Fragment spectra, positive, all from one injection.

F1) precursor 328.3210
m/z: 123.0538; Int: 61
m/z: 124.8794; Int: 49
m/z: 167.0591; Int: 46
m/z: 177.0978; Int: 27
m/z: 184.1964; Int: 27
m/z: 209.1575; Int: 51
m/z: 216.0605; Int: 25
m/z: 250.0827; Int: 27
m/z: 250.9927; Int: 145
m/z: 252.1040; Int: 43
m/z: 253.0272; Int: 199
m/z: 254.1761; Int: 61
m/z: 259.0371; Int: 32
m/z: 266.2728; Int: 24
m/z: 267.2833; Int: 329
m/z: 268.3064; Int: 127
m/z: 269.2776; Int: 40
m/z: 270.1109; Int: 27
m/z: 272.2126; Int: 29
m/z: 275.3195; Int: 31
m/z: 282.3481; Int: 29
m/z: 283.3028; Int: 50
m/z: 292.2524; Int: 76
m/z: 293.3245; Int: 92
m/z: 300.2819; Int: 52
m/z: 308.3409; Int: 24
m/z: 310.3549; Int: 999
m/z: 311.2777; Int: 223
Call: Ion formula probably C20H42NO2+. Much of the strong signal is not assigned to this ion. Observed at 26.3 min.

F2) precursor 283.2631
m/z: 95.0852; Int: 92 C7H11+
m/z: 97.0645; Int: 37 C6H9O+
m/z: 97.1009; Int: 125 C7H13+
m/z: 109.1009; Int: 117 C8H13+
m/z: 111.0803; Int: 39 C7H11O+
m/z: 111.1168; Int: 68 C8H15+
m/z: 113.0954; Int: 43 C7H13O+
m/z: 121.1016; Int: 70 C9H13+
m/z: 123.1170; Int: 88 C9H15+
m/z: 125.0300; Int: 27
m/z: 125.0971; Int: 49
m/z: 133.0857; Int: 32
m/z: 135.1173; Int: 64 C10H15+
m/z: 137.1321; Int: 48 C10H17+
m/z: 139.1121; Int: 51 C9H15O+
m/z: 149.1330; Int: 76 C11H17+
m/z: 153.1278; Int: 57 C10H17O+
m/z: 163.1479; Int: 63
m/z: 167.1436; Int: 57 C11H19O+
m/z: 177.1640; Int: 66
m/z: 191.1801; Int: 58
m/z: 225.2176; Int: 36
m/z: 247.2420; Int: 202 C18H31+ (2 H2O lost)
m/z: 248.2459; Int: 56
m/z: 265.2111; Int: 30
m/z: 265.2528; Int: 117 C18H33O+ (H2O lost)
m/z: 266.2571; Int: 56
m/z: 283.2634; Int: 999 C18H35O2+ precursor
Call: Likely formula C18H34O2 ([M+H]+, ion C18H35O2+). (p = 0.74). Observed at 26.3 min.

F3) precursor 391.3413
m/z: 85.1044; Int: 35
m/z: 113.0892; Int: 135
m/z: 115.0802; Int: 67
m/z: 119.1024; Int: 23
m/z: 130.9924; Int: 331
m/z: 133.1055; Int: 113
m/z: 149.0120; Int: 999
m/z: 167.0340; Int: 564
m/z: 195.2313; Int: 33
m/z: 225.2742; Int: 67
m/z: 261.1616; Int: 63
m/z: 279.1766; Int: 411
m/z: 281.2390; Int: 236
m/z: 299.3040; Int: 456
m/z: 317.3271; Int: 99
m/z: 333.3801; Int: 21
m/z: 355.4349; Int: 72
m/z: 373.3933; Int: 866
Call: Composition C22H47O5+; not identified further. This scan alone may not settle the call. Much of the strong signal is not assigned to this ion. Observed at 26.3 min.

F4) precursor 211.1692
m/z: 91.0540; Int: 72 C7H7+
m/z: 94.0648; Int: 71
m/z: 95.0854; Int: 161 C7H11+
m/z: 97.0647; Int: 87 C6H9O+
m/z: 97.1012; Int: 69 C7H13+
m/z: 109.1010; Int: 132 C8H13+
m/z: 119.0605; Int: 162
m/z: 119.0851; Int: 55
m/z: 123.1173; Int: 72 C9H15+ (C4H8O2 lost)
m/z: 133.1003; Int: 82 C10H13+ (C3H10O2 lost)
m/z: 135.1172; Int: 59 C10H15+ (C3H8O2 lost)
m/z: 137.1068; Int: 54
m/z: 144.0188; Int: 44
m/z: 147.1169; Int: 120 C11H15+ (C2H8O2 lost)
m/z: 149.1320; Int: 105 C11H17+ (C2H6O2 lost)
m/z: 151.1117; Int: 129 C10H15O+ (C3H8O lost)
m/z: 154.9764; Int: 43
m/z: 169.0973; Int: 62
m/z: 171.9436; Int: 44
m/z: 175.1484; Int: 436 C13H19+ (2 H2O lost)
m/z: 187.0789; Int: 48
m/z: 193.1336; Int: 66
m/z: 193.1598; Int: 285
m/z: 198.9841; Int: 46
m/z: 211.1697; Int: 999 C13H23O2+ precursor
Call: Likely formula C13H22O2 ([M+H]+, ion C13H23O2+). (p = 0.87). Observed at 26.4 min.

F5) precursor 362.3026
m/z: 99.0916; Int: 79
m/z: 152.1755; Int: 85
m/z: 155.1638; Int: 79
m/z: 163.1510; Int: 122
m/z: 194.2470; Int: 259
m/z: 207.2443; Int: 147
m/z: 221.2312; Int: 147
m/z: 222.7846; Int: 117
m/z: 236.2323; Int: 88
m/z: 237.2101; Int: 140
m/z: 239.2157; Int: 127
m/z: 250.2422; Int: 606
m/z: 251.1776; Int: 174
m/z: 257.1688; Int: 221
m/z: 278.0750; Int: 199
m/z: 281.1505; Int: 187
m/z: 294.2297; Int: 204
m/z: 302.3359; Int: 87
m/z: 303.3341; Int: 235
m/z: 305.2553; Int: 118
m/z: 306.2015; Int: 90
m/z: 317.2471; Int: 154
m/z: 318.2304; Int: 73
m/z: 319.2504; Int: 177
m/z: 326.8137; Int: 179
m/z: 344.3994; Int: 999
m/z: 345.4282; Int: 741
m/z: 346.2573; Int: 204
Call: Ion formula probably C21H41NNaO2+. This ion alone may not settle the call. Observed at 26.4 min.

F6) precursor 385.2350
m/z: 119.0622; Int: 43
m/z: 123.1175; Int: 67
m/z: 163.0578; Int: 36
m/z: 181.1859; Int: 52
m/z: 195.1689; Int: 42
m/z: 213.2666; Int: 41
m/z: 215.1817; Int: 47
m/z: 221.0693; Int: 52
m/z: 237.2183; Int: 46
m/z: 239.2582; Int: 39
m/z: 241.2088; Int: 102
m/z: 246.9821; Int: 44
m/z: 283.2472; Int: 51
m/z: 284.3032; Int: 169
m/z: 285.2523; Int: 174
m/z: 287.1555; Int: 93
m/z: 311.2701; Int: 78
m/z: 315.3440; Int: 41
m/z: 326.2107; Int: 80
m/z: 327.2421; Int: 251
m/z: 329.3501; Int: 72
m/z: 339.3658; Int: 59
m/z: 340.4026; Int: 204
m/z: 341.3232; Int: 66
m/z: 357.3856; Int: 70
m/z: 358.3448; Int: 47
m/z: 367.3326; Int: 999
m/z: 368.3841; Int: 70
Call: Ion formula probably C22H34NaO4+. This scan alone may not settle the call. Observed at 26.5 min.

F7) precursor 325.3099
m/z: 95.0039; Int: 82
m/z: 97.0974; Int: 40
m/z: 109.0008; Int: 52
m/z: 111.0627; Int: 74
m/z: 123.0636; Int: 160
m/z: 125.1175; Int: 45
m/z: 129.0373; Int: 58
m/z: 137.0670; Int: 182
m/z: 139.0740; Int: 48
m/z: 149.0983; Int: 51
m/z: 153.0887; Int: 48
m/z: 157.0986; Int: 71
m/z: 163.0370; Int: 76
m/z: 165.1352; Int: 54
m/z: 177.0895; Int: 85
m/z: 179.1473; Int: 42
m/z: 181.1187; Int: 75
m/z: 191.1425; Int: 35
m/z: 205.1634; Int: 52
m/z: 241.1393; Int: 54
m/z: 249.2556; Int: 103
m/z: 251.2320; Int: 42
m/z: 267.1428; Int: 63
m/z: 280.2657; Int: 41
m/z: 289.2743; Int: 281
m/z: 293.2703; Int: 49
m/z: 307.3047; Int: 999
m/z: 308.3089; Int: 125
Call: Ion formula probably C21H41O2+. Much of the strong signal is not assigned to this ion. Observed at 26.7 min.

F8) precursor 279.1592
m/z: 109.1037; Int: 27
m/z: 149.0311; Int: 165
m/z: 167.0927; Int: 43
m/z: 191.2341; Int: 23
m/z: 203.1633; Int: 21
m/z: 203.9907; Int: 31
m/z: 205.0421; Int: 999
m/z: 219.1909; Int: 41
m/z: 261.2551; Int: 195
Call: Composition C16H23O4+; not identified further. This scan alone may not settle the call. Much of the strong signal is not assigned to this ion. Observed at 26.8 min.

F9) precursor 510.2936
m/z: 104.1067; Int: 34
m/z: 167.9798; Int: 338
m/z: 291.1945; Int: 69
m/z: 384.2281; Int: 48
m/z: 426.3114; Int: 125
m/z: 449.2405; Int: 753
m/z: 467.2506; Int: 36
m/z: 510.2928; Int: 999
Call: Formula candidates: C27H41N3NaO5+, score 0.11. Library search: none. Observed at 26.9 min.

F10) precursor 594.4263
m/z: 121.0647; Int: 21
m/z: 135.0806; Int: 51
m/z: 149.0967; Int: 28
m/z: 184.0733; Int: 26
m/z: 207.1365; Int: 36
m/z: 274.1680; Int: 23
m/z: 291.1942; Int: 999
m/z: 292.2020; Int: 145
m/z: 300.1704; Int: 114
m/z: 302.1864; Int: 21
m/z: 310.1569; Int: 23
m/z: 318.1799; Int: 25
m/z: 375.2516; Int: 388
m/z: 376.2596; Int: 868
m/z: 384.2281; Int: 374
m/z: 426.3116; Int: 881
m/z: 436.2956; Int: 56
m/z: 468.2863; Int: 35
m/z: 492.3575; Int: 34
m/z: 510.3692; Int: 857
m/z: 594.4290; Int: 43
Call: By mass alone: 135.0806 C9H11O+. Formula candidates: C36H56N3O4+, score 0.24. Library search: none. Observed at 27.0 min.

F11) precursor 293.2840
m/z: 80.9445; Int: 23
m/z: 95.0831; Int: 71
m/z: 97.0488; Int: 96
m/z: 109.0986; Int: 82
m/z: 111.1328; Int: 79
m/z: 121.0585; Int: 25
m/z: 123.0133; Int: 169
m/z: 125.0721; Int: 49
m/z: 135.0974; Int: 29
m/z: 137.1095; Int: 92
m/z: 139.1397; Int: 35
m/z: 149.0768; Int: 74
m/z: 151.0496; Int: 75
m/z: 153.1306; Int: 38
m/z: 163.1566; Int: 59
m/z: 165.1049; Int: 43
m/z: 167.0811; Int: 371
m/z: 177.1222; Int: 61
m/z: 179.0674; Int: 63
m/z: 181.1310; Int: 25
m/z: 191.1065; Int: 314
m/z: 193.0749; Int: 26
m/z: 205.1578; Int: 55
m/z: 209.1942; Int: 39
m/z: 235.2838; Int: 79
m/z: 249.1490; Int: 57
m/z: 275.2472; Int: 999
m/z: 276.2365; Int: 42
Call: Composition C20H37O+; not identified further. This scan alone may not settle the call. Much of the strong signal is not assigned to this ion. Observed at 27.0 min.

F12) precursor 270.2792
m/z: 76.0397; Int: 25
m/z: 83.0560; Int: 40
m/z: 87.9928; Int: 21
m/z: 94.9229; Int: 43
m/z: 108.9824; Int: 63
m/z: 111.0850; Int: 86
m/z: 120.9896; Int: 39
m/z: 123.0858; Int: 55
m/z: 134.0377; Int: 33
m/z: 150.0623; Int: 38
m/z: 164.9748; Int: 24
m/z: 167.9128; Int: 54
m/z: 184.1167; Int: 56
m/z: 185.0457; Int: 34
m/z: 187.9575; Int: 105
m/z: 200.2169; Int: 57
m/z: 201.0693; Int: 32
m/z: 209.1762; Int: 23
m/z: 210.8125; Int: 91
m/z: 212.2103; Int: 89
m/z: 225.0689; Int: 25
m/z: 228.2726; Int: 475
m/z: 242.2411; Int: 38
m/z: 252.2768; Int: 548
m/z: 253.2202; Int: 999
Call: Ion formula probably C17H36NO+. Much of the strong signal is not assigned to this ion. Observed at 27.1 min.

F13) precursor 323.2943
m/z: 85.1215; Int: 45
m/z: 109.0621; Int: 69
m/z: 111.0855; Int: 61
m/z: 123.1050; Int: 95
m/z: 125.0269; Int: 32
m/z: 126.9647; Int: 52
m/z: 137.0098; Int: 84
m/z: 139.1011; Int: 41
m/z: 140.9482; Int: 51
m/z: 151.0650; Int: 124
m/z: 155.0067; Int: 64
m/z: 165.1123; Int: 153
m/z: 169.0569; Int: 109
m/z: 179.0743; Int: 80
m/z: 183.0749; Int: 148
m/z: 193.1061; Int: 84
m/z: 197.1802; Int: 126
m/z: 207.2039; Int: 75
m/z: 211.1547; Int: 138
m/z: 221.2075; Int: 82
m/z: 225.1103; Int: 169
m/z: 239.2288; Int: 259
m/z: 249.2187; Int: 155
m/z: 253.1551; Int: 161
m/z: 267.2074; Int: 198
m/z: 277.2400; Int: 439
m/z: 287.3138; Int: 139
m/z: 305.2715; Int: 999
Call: Composition C21H39O2+; not identified further. This scan alone may not settle the call. Much of the strong signal is not assigned to this ion. Observed at 27.1 min.

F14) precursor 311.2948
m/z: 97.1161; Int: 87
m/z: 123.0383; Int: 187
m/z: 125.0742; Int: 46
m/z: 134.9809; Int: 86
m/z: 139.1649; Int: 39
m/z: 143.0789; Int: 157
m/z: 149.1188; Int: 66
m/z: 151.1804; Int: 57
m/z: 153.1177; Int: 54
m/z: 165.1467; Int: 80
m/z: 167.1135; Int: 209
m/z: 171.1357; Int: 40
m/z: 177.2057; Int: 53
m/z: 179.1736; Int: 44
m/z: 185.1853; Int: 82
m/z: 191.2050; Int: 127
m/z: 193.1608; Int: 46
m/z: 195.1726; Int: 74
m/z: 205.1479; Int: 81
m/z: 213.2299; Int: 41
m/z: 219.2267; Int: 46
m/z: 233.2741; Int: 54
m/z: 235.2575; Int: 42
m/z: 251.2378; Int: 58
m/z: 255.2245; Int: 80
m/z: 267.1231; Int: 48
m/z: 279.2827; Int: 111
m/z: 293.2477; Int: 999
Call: Ion formula probably C20H39O2+. This scan alone may not settle the call. Much of the strong signal is not assigned to this ion. Observed at 27.1 min.

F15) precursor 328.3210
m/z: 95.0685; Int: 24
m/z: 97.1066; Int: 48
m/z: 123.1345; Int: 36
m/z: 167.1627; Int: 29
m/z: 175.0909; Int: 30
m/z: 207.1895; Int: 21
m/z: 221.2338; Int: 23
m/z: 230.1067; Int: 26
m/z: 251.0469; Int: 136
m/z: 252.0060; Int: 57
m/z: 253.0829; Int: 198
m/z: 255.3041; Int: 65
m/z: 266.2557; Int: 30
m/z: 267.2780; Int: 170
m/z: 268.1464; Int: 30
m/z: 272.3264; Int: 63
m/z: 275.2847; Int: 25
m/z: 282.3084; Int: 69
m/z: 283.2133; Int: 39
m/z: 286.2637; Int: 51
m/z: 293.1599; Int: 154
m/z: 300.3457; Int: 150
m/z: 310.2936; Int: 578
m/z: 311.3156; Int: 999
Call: Ion formula probably C20H42NO2+. Much of the strong signal is not assigned to this ion. Observed at 27.2 min.

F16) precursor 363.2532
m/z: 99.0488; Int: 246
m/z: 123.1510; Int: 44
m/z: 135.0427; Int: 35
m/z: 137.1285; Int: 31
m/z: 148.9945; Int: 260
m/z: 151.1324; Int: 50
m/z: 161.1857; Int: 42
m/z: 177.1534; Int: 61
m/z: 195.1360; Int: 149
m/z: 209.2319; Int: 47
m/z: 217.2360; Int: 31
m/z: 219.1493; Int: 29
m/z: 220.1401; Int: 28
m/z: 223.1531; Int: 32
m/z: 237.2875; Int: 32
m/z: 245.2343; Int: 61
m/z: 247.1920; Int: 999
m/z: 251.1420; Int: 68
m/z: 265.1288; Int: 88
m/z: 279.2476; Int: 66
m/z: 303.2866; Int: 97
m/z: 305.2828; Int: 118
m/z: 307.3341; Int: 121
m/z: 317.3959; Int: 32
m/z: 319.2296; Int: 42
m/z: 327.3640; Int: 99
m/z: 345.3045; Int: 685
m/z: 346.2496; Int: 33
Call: Composition C22H35O4+; not identified further. This scan alone may not settle the call. Much of the strong signal is not assigned to this ion. Observed at 27.4 min.

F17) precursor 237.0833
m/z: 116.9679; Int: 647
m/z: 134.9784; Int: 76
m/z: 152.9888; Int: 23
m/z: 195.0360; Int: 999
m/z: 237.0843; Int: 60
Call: Reads as calcium adduct ion (CaC8H21O3S+). (p = 0.93). Observed at 27.5 min.

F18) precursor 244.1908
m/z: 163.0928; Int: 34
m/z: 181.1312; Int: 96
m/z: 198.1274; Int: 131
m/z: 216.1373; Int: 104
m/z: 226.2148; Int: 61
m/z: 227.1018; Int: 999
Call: Composition C13H26NO3+; not identified further. This scan alone may not settle the call. Much of the strong signal is not assigned to this ion. Observed at 27.6 min.

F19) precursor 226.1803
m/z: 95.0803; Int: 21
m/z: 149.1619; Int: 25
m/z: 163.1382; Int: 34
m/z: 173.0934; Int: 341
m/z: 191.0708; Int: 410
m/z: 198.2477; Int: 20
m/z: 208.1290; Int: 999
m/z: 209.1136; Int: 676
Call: Composition C13H24NO2+; not identified further. This scan alone may not settle the call. Much of the strong signal is not assigned to this ion. Observed at 27.6 min.

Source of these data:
Organism or sample type: Homo sapiens
Instrument: LTQ Orbitrap Velos
Preparation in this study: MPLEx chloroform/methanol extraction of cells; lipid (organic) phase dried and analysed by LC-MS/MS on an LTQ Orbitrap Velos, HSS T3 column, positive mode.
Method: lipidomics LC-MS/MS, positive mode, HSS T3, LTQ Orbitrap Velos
Time: 48 h
Treatment: mock infection (no virus)
Material: primary lung fibroblasts
Data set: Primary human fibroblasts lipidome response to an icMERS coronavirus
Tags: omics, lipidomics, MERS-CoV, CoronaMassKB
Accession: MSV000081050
